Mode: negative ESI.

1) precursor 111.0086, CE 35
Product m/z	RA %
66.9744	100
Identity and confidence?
Best ion formula, uncertain: C5H3O3-. Possibly formed in the source. Much of the strong signal is not assigned to this ion. RT 8.9 min.

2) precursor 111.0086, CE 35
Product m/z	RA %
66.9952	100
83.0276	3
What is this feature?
Best ion formula, uncertain: C5H3O3-. Possibly formed in the source. Much of the strong signal is not assigned to this ion. RT 8.9 min.

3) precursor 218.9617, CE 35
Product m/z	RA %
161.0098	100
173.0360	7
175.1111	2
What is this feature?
Best ion formula, uncertain: C8H5Cl2O3-. A better scan would help confirm this. Much of the strong signal is not assigned to this ion. RT 8.3 min.

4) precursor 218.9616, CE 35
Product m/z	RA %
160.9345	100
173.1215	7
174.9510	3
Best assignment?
Best ion formula, uncertain: C8H5Cl2O3-. A better scan would help confirm this. Much of the strong signal is not assigned to this ion. RT 8.4 min.

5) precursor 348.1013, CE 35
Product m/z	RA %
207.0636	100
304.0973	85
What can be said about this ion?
[M-H]- of C16H19N3O4S; a weak lead is Ampicillin, CC1(C)SC2C(NC(=O)C(N)c3ccccc3)C(=O)N2C1C(=O)O or something close to it. A better scan would help confirm this. RT 8.4 min.
Chance of each structure for C16H19N3O4S [M-H]-: Ampicillin, CC1(C)SC2C(NC(=O)C(N)c3ccccc3)C(=O)N2C1C(=O)O: 0.68; Penicillin T, CC1(C)SC2C(NC(=O)Cc3ccc(N)cc3)C(=O)N2C1C(=O)O: 0.03; not listed: 0.29

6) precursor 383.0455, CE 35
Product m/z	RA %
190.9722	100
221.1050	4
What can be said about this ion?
Composition C12H15O14-; not identified further. This ion alone may not settle the call. Much of the strong signal is not assigned to this ion. RT 9.0 min.

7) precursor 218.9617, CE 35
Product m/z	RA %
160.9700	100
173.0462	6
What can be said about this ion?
Likely inorganic or metal-containing ion. A better scan would help confirm this. RT 8.2 min.

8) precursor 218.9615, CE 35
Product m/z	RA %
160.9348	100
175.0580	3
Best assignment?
Composition C8H5Cl2O3-; not identified further. A better scan would help confirm this. Much of the strong signal is not assigned to this ion. RT 8.7 min.

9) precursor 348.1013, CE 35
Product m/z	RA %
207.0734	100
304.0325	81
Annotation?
[M-H]- of C16H19N3O4S; a weak lead is Ampicillin, CC1(C)SC2C(NC(=O)C(N)c3ccccc3)C(=O)N2C1C(=O)O or something close to it. A better scan would help confirm this. RT 8.7 min.
Chance of each structure for C16H19N3O4S [M-H]-: Ampicillin, CC1(C)SC2C(NC(=O)C(N)c3ccccc3)C(=O)N2C1C(=O)O: 0.56; CC1(C)SC2CN(NC(=O)Cc3ccccc3)C(=O)N2C1C(=O)O: 0.06; Penicillin T, CC1(C)SC2C(NC(=O)Cc3ccc(N)cc3)C(=O)N2C1C(=O)O: 0.06; cephradine, CC1=C(C(=O)O)N2C(=O)C(NC(=O)C(N)C3=CCC=CC3)C2SC1: 0.04; not listed: 0.28

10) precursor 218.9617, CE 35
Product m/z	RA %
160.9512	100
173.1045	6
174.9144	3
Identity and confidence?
Best ion formula, uncertain: C8H5Cl2O3-. A better scan would help confirm this. Much of the strong signal is not assigned to this ion. RT 8.2 min.

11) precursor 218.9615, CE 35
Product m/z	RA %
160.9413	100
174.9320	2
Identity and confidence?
Best ion formula, uncertain: C8H5Cl2O3-. A better scan would help confirm this. Much of the strong signal is not assigned to this ion. RT 8.7 min.

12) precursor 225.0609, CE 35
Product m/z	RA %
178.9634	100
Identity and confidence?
Best ion formula, uncertain: C7H13O8-. This ion alone may not settle the call. Much of the strong signal is not assigned to this ion. RT 8.0 min.

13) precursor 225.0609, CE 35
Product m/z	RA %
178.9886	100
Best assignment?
Best ion formula, uncertain: C7H13O8-. This ion alone may not settle the call. Much of the strong signal is not assigned to this ion. RT 8.0 min.

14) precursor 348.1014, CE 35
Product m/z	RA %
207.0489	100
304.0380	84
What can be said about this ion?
[M-H]- of C16H19N3O4S; a weak lead is Ampicillin, CC1(C)SC2C(NC(=O)C(N)c3ccccc3)C(=O)N2C1C(=O)O or something close to it. A better scan would help confirm this. RT 8.1 min.
Chance of each structure for C16H19N3O4S [M-H]-: Ampicillin, CC1(C)SC2C(NC(=O)C(N)c3ccccc3)C(=O)N2C1C(=O)O: 0.56; CC1(C)SC2CN(NC(=O)Cc3ccccc3)C(=O)N2C1C(=O)O: 0.06; Penicillin T, CC1(C)SC2C(NC(=O)Cc3ccc(N)cc3)C(=O)N2C1C(=O)O: 0.06; cephradine, CC1=C(C(=O)O)N2C(=O)C(NC(=O)C(N)C3=CCC=CC3)C2SC1: 0.04; not listed: 0.28
Peak assignments: 304.0380 C13H10N3O4S- (C3H8 lost); 207.0489 C11H11O2S- (C5H7N3O2 lost)

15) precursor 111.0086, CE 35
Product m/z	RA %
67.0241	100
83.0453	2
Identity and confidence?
Best ion formula, uncertain: C5H3O3-. A better scan would help confirm this. Much of the strong signal is not assigned to this ion. RT 9.0 min.

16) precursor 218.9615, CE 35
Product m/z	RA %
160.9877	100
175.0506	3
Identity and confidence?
Best ion formula, uncertain: C8H5Cl2O3-. A better scan would help confirm this. Much of the strong signal is not assigned to this ion. RT 8.8 min.

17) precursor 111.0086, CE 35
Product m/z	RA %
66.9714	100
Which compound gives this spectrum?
Best ion formula, uncertain: C5H3O3-. Possibly formed in the source. Much of the strong signal is not assigned to this ion. RT 8.9 min.

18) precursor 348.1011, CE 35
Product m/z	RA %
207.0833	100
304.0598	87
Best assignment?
[M-H]- of C16H19N3O4S; a weak lead is Ampicillin, CC1(C)SC2C(NC(=O)C(N)c3ccccc3)C(=O)N2C1C(=O)O or something close to it. A better scan would help confirm this. RT 8.7 min.
Chance of each structure for C16H19N3O4S [M-H]-: Ampicillin, CC1(C)SC2C(NC(=O)C(N)c3ccccc3)C(=O)N2C1C(=O)O: 0.56; CC1(C)SC2CN(NC(=O)Cc3ccccc3)C(=O)N2C1C(=O)O: 0.06; Penicillin T, CC1(C)SC2C(NC(=O)Cc3ccc(N)cc3)C(=O)N2C1C(=O)O: 0.06; cephradine, CC1=C(C(=O)O)N2C(=O)C(NC(=O)C(N)C3=CCC=CC3)C2SC1: 0.04; not listed: 0.28

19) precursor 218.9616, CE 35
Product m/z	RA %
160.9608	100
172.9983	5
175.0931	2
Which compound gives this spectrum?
Composition C8H5Cl2O3-; not identified further. A better scan would help confirm this. Much of the strong signal is not assigned to this ion. RT 8.4 min.

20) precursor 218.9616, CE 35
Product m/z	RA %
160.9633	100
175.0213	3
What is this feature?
Composition C8H5Cl2O3-; not identified further. A better scan would help confirm this. Much of the strong signal is not assigned to this ion. RT 8.7 min.

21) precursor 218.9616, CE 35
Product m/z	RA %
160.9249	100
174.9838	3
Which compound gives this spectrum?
Best ion formula, uncertain: C8H5Cl2O3-. A better scan would help confirm this. Much of the strong signal is not assigned to this ion. RT 8.8 min.

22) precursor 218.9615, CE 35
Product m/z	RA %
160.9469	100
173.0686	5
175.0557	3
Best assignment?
Best ion formula, uncertain: C8H5Cl2O3-. A better scan would help confirm this. Much of the strong signal is not assigned to this ion. RT 8.6 min.

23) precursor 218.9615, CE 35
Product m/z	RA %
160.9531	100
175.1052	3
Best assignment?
Composition C8H5Cl2O3-; not identified further. A better scan would help confirm this. Much of the strong signal is not assigned to this ion. RT 8.8 min.

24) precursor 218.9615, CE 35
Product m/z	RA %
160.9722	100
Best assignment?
Best ion formula, uncertain: C8H5Cl2O3-. A better scan would help confirm this. Much of the strong signal is not assigned to this ion. RT 8.8 min.

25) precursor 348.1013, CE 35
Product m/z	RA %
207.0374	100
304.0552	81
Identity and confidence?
[M-H]- of C16H19N3O4S; a weak lead is Ampicillin, CC1(C)SC2C(NC(=O)C(N)c3ccccc3)C(=O)N2C1C(=O)O or something close to it. A better scan would help confirm this. RT 8.8 min.
Chance of each structure for C16H19N3O4S [M-H]-: Ampicillin, CC1(C)SC2C(NC(=O)C(N)c3ccccc3)C(=O)N2C1C(=O)O: 0.56; CC1(C)SC2CN(NC(=O)Cc3ccccc3)C(=O)N2C1C(=O)O: 0.06; Penicillin T, CC1(C)SC2C(NC(=O)Cc3ccc(N)cc3)C(=O)N2C1C(=O)O: 0.06; cephradine, CC1=C(C(=O)O)N2C(=O)C(NC(=O)C(N)C3=CCC=CC3)C2SC1: 0.04; not listed: 0.28

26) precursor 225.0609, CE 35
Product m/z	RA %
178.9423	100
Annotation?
Best ion formula, uncertain: C7H13O8-. This ion alone may not settle the call. Much of the strong signal is not assigned to this ion. RT 8.0 min.

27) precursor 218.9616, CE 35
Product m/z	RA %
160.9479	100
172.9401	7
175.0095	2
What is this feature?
Composition C8H5Cl2O3-; not identified further. A better scan would help confirm this. Much of the strong signal is not assigned to this ion. RT 8.4 min.

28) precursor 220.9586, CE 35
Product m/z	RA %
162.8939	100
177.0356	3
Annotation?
Best ion formula, uncertain: C8H5Cl2O3-. The selected precursor is its M+2 isotope peak. RT 8.6 min.

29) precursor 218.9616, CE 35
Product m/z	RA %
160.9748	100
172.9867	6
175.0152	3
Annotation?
Composition C8H5Cl2O3-; not identified further. A better scan would help confirm this. Much of the strong signal is not assigned to this ion. RT 8.3 min.

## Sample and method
Listed for the study as a whole: Jatropha curcas, blank sample
Instrument: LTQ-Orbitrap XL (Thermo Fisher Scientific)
This injection: organism: Jatropha curcas; dev stage: stage 2; isolate: KDRI2022_SE15_JC0002; tissue: fruit
Dataset: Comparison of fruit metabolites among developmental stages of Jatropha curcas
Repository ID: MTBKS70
